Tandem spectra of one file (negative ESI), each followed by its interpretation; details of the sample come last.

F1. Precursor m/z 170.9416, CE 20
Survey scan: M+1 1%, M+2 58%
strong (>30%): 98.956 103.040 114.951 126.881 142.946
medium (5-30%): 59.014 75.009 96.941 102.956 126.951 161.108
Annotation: Likely inorganic or metal-containing ion. Estimated probability 0.80. RT 6.2 min.

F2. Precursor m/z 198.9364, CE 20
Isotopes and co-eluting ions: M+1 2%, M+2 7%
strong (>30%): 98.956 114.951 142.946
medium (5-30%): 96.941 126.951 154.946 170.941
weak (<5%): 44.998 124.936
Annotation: Likely inorganic or metal-containing ion. Estimated probability 0.80. RT 5.8 min.

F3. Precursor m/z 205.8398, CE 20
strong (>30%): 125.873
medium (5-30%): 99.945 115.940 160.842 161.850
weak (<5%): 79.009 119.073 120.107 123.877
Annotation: Likely inorganic or metal-containing ion. Estimated probability 0.80. RT 6.0 min.

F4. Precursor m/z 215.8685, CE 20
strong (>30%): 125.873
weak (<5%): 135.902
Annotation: Likely inorganic or metal-containing ion. This scan alone may not settle the call. Estimated probability 0.78. RT 6.1 min.

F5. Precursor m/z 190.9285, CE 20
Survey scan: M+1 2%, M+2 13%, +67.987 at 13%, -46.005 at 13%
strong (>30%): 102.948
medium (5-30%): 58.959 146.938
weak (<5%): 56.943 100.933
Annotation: Likely inorganic or metal-containing ion. Estimated probability 0.80. RT 5.9 min.

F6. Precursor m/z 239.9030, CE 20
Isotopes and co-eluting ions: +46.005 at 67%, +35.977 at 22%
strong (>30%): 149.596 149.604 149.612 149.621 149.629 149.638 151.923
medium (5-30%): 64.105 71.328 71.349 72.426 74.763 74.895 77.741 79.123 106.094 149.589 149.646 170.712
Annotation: Tentative composition C6HCl3NO3-. This scan alone may not settle the call. Much of the strong signal is not assigned to this ion. RT 6.4 min.

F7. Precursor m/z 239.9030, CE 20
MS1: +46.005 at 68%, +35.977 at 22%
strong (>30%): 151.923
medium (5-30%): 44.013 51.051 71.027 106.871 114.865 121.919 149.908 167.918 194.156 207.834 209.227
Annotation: Likely inorganic or metal-containing ion. Estimated probability 0.65. RT 5.9 min.

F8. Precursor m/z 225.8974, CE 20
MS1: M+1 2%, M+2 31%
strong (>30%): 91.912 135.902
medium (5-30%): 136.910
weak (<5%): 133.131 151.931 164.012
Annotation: Likely inorganic or metal-containing ion. Estimated probability 0.80. RT 6.2 min.

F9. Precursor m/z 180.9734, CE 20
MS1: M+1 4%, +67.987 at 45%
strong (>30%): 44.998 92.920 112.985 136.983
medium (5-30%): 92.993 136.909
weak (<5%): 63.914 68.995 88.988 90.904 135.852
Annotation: Likely inorganic or metal-containing ion. Estimated probability 0.80. RT 6.1 min.

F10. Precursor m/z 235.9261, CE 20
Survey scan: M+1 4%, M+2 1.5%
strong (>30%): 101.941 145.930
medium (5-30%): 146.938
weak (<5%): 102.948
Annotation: Likely inorganic or metal-containing ion. Estimated probability 0.80. RT 6.2 min.

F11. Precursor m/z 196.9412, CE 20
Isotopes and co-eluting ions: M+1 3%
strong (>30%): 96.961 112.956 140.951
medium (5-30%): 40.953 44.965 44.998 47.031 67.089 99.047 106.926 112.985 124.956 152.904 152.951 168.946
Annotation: Likely inorganic or metal-containing ion. Estimated probability 0.80. RT 5.9 min.

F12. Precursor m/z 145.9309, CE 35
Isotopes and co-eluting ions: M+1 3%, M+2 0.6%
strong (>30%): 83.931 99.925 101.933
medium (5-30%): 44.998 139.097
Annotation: Likely inorganic or metal-containing ion. Estimated probability 0.80. RT 6.0 min.

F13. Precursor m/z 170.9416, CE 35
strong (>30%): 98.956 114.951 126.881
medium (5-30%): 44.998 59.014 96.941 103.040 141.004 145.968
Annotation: Likely inorganic or metal-containing ion. Estimated probability 0.80. RT 5.9 min.

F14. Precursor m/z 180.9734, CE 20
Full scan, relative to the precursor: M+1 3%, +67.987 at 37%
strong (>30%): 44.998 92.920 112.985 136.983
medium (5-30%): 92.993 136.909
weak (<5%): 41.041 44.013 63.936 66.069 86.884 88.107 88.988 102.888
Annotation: Likely inorganic or metal-containing ion. Estimated probability 0.80. RT 6.5 min.

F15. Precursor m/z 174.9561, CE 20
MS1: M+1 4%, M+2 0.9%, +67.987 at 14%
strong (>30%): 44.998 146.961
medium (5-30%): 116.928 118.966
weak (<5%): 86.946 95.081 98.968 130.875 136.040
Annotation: Likely inorganic or metal-containing ion. Estimated probability 0.80. RT 6.0 min.

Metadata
Organism or sample type: Homo sapiens
Mass spectrometer: Thermo Orbitrap Fusion Lumos Tribrid
Preparation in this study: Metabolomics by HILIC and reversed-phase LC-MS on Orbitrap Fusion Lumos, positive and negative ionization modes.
Run details: material: CAR-T cells; treatment: rapamycin (mTOR inhibitor); health: leukemia, short-term responder to CD19 CAR T therapy; method: reversed-phase negative mode; outcome: Short term responders
Data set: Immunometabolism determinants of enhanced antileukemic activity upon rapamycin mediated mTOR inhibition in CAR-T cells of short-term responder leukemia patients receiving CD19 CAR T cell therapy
